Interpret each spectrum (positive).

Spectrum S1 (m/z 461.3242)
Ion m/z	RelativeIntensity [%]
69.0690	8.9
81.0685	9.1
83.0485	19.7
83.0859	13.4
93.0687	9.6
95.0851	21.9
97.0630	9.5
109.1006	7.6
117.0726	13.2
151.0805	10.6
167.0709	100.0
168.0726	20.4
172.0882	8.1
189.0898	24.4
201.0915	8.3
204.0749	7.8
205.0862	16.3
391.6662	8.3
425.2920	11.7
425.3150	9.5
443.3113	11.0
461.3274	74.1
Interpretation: Tentative composition C28H45O5+. tR 1234 s.
Peak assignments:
- 69.0690 = C5H9+
- 83.0485 = C5H7O+
- 83.0859 = C6H11+
- 95.0851 = C7H11+
- 109.1006 = C8H13+
- 167.0709 = C9H11O3+
- 189.0898 = C12H13O2+
- 201.0915 = C13H13O2+
- 205.0862 = C12H13O3+
- 461.3274 = precursor

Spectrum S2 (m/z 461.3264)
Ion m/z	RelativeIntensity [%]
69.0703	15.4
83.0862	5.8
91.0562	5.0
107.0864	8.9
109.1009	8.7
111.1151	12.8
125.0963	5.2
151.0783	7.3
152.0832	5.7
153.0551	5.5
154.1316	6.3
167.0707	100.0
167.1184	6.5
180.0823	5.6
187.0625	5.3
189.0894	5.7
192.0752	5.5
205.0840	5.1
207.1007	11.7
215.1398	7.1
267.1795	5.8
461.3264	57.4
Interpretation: Ion formula C28H45O5+; adduct and structure open. A better scan would help confirm this. tR 1234 s.
Peak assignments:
- 69.0703 = C5H9+
- 83.0862 = C6H11+
- 109.1009 = C8H13+
- 125.0963 = C8H13O+
- 153.0551 = C8H9O3+
- 167.0707 = C9H11O3+
- 207.1007 = C12H15O3+
- 461.3264 = precursor

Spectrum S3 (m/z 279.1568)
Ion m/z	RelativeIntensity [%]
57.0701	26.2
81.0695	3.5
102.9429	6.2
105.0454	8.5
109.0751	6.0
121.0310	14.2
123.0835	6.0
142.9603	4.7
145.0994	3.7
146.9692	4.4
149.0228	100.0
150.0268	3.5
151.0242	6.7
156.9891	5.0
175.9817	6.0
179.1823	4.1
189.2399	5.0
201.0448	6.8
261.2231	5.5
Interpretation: Tentative composition C16H23O4+. Likely class: Benzene and substituted derivatives. tR 1236 s.
Chance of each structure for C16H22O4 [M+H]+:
- 0.30 Dibutyl phthalate, CCCCOC(=O)c1ccccc1C(=O)OCCCC
- 0.10 O=C1CCC2(CC1)OOC1(O2)C2CC3CC(C2)CC1C3
- 0.60 none of these
Peak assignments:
- 57.0701 = C4H9+
- 149.0228 = C8H5O3+

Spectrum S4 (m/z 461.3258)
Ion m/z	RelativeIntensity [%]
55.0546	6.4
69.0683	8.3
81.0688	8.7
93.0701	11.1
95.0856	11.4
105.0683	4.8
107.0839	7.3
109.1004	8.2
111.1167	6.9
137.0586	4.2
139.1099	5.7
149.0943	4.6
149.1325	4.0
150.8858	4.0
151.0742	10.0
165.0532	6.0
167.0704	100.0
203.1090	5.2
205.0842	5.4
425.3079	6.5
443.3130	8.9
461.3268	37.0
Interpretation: Ion formula C28H45O5+; adduct and structure open. A better scan would help confirm this. tR 1236 s.
Peak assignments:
- 55.0546 = C4H7+
- 93.0701 = C7H9+
- 95.0856 = C7H11+
- 109.1004 = C8H13+
- 111.1167 = C8H15+
- 137.0586 = C8H9O2+
- 151.0742 = C9H11O2+
- 167.0704 = C9H11O3+
- 443.3130 = C28H43O4+
- 461.3268 = precursor

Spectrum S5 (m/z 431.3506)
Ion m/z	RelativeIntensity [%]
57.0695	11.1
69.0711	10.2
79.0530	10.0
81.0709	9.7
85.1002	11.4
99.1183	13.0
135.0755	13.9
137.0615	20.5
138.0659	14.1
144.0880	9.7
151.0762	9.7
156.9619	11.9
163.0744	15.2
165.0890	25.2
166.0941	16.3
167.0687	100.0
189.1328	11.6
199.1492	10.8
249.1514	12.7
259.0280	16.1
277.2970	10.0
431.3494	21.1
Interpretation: Tentative composition C28H47O3+. tR 1238 s.

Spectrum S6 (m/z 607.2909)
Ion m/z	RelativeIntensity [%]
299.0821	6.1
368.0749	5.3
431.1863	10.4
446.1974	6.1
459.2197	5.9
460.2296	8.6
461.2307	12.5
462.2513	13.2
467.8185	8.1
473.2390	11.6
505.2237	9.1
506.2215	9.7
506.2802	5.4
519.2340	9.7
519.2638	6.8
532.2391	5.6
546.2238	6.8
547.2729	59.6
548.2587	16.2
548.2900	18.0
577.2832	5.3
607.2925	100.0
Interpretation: Tentative composition C36H39N4O5+. A better scan would help confirm this. tR 1242 s.

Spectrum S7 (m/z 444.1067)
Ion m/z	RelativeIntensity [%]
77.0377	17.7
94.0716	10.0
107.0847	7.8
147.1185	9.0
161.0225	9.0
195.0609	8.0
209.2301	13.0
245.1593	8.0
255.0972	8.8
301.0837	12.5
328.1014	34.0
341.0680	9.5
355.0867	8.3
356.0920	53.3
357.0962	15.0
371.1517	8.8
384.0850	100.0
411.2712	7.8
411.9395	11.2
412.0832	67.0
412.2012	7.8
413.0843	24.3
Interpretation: Tentative composition C25H18NO7+. tR 1247 s.

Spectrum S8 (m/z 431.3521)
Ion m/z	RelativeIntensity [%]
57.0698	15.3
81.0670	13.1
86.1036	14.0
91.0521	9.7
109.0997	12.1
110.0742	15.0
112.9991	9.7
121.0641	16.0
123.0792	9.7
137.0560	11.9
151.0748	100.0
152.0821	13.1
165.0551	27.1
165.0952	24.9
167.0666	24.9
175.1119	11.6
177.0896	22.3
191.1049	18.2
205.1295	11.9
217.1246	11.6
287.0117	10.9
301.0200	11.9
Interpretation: Tentative composition C28H47O3+. A better scan would help confirm this. tR 1252 s.

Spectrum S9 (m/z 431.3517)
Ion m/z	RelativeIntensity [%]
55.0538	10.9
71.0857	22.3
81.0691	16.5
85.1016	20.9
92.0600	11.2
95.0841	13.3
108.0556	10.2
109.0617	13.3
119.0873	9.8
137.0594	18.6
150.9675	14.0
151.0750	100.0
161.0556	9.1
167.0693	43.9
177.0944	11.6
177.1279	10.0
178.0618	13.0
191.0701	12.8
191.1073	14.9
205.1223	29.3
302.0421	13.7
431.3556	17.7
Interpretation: Tentative composition C28H47O3+. tR 1253 s.
Peak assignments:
- 55.0538 = C4H7+
- 71.0857 = C5H11+
- 81.0691 = C6H9+
- 85.1016 = C6H13+
- 137.0594 = C8H9O2+
- 151.0750 = C9H11O2+
- 167.0693 = C9H11O3+
- 177.1279 = C12H17O+
- 178.0618 = C10H10O3+•
- 191.0701 = C11H11O3+
- 191.1073 = C12H15O2+
- 205.1223 = C13H17O2+
- 431.3556 = precursor

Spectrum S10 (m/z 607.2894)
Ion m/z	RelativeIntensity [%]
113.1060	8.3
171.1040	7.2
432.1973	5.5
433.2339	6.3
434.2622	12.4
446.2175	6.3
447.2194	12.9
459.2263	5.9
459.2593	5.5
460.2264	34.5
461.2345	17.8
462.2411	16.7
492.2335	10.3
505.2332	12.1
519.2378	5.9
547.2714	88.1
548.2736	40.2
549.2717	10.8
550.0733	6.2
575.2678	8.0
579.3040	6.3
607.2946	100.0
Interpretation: Losses from the precursor: C2H4O2 to 547.2714, C6H10O4 to 461.2345. tR 1253 s.

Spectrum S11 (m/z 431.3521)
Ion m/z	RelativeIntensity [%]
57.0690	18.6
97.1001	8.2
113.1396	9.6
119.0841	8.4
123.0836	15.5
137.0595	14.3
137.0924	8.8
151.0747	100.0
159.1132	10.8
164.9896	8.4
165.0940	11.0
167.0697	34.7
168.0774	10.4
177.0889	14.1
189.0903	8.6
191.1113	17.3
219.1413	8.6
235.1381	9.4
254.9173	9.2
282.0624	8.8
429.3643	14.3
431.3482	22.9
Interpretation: Tentative composition C28H47O3+. A better scan would help confirm this. tR 1253 s.
Peak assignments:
- 57.0690 = C4H9+
- 97.1001 = C7H13+
- 137.0595 = C8H9O2+
- 151.0747 = C9H11O2+
- 167.0697 = C9H11O3+
- 168.0774 = C9H12O3+•
- 189.0903 = C12H13O2+
- 431.3482 = precursor

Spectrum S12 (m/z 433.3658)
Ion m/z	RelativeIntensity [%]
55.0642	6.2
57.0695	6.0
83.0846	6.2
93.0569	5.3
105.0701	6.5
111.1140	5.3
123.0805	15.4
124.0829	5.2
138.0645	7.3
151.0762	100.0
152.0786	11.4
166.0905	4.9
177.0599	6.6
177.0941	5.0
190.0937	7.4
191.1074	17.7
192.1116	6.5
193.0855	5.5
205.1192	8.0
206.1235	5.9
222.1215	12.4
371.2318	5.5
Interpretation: Tentative composition C28H49O3+. tR 1253 s.

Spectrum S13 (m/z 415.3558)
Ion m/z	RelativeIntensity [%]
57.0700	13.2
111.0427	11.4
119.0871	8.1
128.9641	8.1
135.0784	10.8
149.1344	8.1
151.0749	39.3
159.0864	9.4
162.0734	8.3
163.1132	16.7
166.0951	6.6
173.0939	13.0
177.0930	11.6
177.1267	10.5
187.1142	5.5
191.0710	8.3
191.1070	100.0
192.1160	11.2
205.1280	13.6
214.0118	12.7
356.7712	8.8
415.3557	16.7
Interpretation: Tentative composition C28H47O2+. tR 1255 s.
Chance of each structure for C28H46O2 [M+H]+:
- 0.17 CC(C)=CCCC(C)CCCC(C)CCCC1(C)CCc2cc(O)c(C)c(C)c2O1
- 0.09 CC(=CCC1=CC(=O)C(C)=C(C)C1=O)CCCC(C)CCCC(C)CCCC(C)C
- 0.07 CC(C)=CCCC(C)CCCC(C)CCCC1(C)CCc2c(C)c(O)cc(C)c2O1
- 0.07 CC(=CCCC1(C)CCc2cc(O)c(C)c(C)c2O1)CCCC(C)CCCC(C)C
- 0.07 CC(=CCCC(C)CCCC1(C)CCc2cc(O)c(C)c(C)c2O1)CCCC(C)C
- 0.53 none of these
Peak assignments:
- 57.0700 = C4H9+
- 151.0749 = C9H11O2+
- 177.1267 = C12H17O+
- 191.1070 = C12H15O2+
- 415.3557 = precursor

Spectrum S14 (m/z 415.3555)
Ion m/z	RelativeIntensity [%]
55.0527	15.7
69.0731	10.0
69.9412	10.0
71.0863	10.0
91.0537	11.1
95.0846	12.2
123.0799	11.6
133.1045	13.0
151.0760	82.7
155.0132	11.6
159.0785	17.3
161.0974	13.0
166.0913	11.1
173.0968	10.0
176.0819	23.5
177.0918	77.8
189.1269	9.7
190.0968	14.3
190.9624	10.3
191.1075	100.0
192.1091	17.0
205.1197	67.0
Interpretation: Tentative composition C28H47O2+. A better scan would help confirm this. tR 1257 s.

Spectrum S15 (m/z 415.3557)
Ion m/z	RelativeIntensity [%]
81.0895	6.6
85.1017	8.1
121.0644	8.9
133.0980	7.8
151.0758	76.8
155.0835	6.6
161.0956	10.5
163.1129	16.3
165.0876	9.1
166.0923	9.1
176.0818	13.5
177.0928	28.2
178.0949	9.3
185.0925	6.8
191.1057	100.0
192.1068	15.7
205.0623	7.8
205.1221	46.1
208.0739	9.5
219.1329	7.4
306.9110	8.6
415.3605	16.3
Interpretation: Tentative composition C28H47O2+. A better scan would help confirm this. tR 1257 s.
Chance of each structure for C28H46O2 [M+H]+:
- 0.15 dehydro-gamma-tocopherol, Cc1c(O)cc2c(c1C)OC(C)(CCCC(C)CCCC(C)CCCC(C)C)C=C2
- 0.04 CC(=CCC1=CC(=O)C(C)=C(C)C1=O)CCCC(C)CCCC(C)CCCC(C)C
- 0.04 CC(C)=CCCC(C)CCCC(C)CCCC1(C)CCc2cc(O)c(C)c(C)c2O1
- 0.77 none of these
Peak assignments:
- 85.1017 = C6H13+
- 121.0644 = C8H9O+
- 151.0758 = C9H11O2+
- 161.0956 = C11H13O+
- 191.1057 = C12H15O2+
- 205.1221 = C13H17O2+
- 415.3605 = precursor

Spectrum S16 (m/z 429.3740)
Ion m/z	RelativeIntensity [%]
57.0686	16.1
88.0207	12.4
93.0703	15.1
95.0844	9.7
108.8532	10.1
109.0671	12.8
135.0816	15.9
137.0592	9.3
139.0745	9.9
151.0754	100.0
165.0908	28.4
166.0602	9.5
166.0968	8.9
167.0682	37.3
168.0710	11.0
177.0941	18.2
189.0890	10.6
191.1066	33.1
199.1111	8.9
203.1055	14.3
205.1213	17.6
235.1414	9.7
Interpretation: Low-mass fragments fit 93.0703 C7H9+. tR 1259 s.

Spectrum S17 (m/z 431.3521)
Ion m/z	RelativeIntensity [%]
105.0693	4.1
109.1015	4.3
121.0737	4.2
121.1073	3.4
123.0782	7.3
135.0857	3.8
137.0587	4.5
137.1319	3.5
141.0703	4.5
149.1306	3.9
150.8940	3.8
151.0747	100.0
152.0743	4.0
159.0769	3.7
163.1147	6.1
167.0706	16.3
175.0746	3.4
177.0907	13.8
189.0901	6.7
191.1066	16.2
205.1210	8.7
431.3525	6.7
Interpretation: Ion formula C28H47O3+; adduct and structure open. A better scan would help confirm this. tR 1261 s.
Peak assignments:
- 105.0693 = C8H9+
- 109.1015 = C8H13+
- 137.0587 = C8H9O2+
- 141.0703 = C11H9+
- 151.0747 = C9H11O2+
- 167.0706 = C9H11O3+
- 177.0907 = C11H13O2+
- 189.0901 = C12H13O2+
- 191.1066 = C12H15O2+
- 205.1210 = C13H17O2+
- 431.3525 = precursor

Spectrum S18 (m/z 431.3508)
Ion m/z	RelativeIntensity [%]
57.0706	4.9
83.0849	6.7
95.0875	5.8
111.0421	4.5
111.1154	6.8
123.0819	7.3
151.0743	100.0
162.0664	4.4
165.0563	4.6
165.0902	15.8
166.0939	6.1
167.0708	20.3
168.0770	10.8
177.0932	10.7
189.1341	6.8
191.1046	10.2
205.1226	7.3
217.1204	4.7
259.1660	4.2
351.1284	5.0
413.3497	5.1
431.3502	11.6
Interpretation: Tentative composition C28H47O3+. A better scan would help confirm this. tR 1262 s.
Peak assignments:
- 57.0706 = C4H9+
- 83.0849 = C6H11+
- 151.0743 = C9H11O2+
- 165.0902 = C10H13O2+
- 167.0708 = C9H11O3+
- 168.0770 = C9H12O3+•
- 205.1226 = C13H17O2+
- 431.3502 = precursor

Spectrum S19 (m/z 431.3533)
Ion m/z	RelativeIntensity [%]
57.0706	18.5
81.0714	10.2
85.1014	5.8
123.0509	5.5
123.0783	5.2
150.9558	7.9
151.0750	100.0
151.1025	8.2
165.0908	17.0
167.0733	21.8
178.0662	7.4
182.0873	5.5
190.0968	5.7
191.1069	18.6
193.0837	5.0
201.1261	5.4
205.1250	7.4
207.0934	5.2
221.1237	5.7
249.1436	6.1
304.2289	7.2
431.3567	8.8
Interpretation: Formula candidates: C25H51O3S+ (score 0.30, explains 54%). Low-mass fragments fit 85.1014 C6H13+, 57.0706 C4H9+. tR 1262 s.

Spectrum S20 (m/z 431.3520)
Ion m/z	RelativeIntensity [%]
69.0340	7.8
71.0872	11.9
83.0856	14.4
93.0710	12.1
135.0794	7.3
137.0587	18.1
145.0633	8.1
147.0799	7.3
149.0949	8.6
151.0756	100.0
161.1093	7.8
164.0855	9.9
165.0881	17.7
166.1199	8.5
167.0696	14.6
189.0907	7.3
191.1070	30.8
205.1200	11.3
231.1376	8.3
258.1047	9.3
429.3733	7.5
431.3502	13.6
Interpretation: Tentative composition C28H47O3+. A better scan would help confirm this. tR 1262 s.
Peak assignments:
- 69.0340 = C4H5O+
- 83.0856 = C6H11+
- 135.0794 = C9H11O+
- 137.0587 = C8H9O2+
- 147.0799 = C10H11O+
- 149.0949 = C10H13O+
- 151.0756 = C9H11O2+
- 167.0696 = C9H11O3+
- 189.0907 = C12H13O2+
- 191.1070 = C12H15O2+
- 231.1376 = C15H19O2+
- 431.3502 = precursor

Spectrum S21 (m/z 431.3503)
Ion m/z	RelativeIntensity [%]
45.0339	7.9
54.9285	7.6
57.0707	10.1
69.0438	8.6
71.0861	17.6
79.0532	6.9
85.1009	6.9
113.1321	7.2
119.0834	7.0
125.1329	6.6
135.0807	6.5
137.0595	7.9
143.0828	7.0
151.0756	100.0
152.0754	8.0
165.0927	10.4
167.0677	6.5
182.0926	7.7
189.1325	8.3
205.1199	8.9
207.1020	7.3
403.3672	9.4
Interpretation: Tentative composition C28H47O3+. tR 1262 s.
Peak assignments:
- 45.0339 = C2H5O+
- 57.0707 = C4H9+
- 71.0861 = C5H11+
- 79.0532 = C6H7+
- 85.1009 = C6H13+
- 113.1321 = C8H17+
- 125.1329 = C9H17+
- 135.0807 = C9H11O+
- 137.0595 = C8H9O2+
- 151.0756 = C9H11O2+
- 207.1020 = C12H15O3+

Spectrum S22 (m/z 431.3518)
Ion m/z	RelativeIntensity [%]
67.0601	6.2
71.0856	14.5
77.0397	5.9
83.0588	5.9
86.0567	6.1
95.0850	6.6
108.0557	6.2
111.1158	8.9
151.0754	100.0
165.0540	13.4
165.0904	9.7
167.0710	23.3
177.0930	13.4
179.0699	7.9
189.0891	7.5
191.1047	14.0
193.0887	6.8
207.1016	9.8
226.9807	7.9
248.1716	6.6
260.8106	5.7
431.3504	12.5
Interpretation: Ion formula C28H47O3+; adduct and structure open. A better scan would help confirm this. tR 1270 s.
Peak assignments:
- 71.0856 = C5H11+
- 95.0850 = C7H11+
- 111.1158 = C8H15+
- 151.0754 = C9H11O2+
- 165.0540 = C9H9O3+
- 165.0904 = C10H13O2+
- 167.0710 = C9H11O3+
- 179.0699 = C10H11O3+
- 207.1016 = C12H15O3+
- 431.3504 = precursor

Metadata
Source: Nepenthes x ventrata
Mass spectrometer: Bruker Daltonics maXis series
Study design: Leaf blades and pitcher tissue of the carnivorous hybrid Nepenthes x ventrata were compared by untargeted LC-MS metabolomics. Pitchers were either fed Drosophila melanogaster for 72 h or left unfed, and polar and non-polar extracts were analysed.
Treatment: untreated (no prey)
Method: concentrated injection, positive mode
Time: 72 h
Material: leaf blade
Extract: polar (methanol buffer)
Data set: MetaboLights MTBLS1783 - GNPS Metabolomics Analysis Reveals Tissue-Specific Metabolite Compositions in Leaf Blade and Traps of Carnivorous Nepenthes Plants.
Keywords: GNPS Metabolomics MetaboLights
Repository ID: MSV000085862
